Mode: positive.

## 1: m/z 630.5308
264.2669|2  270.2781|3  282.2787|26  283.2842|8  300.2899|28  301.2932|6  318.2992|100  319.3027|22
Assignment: Tentative composition C36H72NO7+. Elutes at 331 s.

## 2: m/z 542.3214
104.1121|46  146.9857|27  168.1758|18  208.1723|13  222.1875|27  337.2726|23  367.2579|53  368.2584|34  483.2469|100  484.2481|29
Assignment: Tentative composition C28H49NO7P+. Elutes at 352 s.

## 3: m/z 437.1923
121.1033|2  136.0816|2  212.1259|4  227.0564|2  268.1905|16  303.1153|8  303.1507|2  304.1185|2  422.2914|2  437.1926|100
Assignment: Tentative composition C24H30NaO6+. Another ion of the same compound would help confirm this. Elutes at 325 s.

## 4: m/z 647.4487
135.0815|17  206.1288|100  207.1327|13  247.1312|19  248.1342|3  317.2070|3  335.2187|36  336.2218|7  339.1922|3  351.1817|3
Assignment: Tentative composition C36H64NaO8+. Confidence 0.50. Elutes at 368 s.
Peaks:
135.0815 = C9H11O+
247.1312 = C13H20NaO3+
335.2187 = C18H32NaO4+

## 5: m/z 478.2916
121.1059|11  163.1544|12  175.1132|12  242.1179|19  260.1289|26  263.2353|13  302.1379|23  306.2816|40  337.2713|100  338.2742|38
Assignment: Composition C23H45NO7P+; not identified further. Elutes at 349 s.

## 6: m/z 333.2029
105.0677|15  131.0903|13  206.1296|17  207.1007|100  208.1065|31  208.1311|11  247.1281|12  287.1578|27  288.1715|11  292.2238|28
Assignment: Tentative composition C18H30NaO4+. Another ion of the same compound would help confirm this. Confidence 0.81. Elutes at 353 s.
Peaks:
207.1007 = C10H16NaO3+
288.1715 = C16H25NaO3+•

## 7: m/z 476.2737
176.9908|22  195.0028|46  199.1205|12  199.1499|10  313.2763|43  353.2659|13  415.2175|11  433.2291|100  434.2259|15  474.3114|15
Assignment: Composition C21H44NNaO7P+; not identified further. Elutes at 359 s.

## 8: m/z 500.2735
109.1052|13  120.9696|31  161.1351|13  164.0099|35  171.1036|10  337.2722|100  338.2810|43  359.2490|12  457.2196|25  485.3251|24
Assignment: Tentative composition C23H44NNaO7P+. Confidence 0.65. Elutes at 342 s.
Peaks:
120.9696 = C2H2O4P+
164.0099 = C2H8NNaO4P+
171.1036 = C9H15O3+
337.2722 = C19H38NaO3+

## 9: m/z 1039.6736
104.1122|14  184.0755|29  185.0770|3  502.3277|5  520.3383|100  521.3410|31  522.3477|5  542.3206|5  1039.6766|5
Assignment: Tentative composition C52H101N2O14P2+. This scan alone may not settle the call. Some main peaks are unassigned, so the spectrum may be mixed. Elutes at 350 s.

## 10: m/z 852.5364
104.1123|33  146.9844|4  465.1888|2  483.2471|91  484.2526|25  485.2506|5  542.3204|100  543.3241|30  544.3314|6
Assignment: Tentative composition C44H80NNaO11P+. Elutes at 350 s.

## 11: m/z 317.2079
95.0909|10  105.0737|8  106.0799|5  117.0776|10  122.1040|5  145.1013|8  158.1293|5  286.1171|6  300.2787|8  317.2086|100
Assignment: Composition C18H30NaO3+; not identified further. Another ion of the same compound would help confirm this. Elutes at 369 s.

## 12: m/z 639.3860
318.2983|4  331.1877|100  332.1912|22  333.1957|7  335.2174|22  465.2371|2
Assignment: Tentative composition C36H56NaO8+. This scan alone may not settle the call. Confidence 0.85. Elutes at 330 s.
Peaks:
331.1877 = C18H28NaO4+

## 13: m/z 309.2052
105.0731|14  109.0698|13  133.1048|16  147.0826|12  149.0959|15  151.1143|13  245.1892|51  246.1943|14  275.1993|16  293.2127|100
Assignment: Tentative composition C18H29O4+. This scan alone may not settle the call. Elutes at 348 s.

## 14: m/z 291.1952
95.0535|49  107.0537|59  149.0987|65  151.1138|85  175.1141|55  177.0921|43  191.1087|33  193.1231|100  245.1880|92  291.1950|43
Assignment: Tentative composition C18H27O3+. This scan alone may not settle the call. Elutes at 328 s.

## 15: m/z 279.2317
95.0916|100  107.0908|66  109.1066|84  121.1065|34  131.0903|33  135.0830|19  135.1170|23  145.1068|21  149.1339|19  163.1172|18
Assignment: Tentative composition C18H31O2+. This scan alone may not settle the call. Some main peaks are unassigned, so the spectrum may be mixed. Elutes at 358 s.

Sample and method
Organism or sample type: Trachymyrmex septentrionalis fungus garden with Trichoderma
MS platform: impact
Study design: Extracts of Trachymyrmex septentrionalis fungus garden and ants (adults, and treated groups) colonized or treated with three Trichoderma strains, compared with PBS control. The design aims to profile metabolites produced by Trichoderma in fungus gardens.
Treatment: Trichoderma sp. JKS1884
Extract: dichloromethane-methanol 2:1
Material: fungus garden
Title: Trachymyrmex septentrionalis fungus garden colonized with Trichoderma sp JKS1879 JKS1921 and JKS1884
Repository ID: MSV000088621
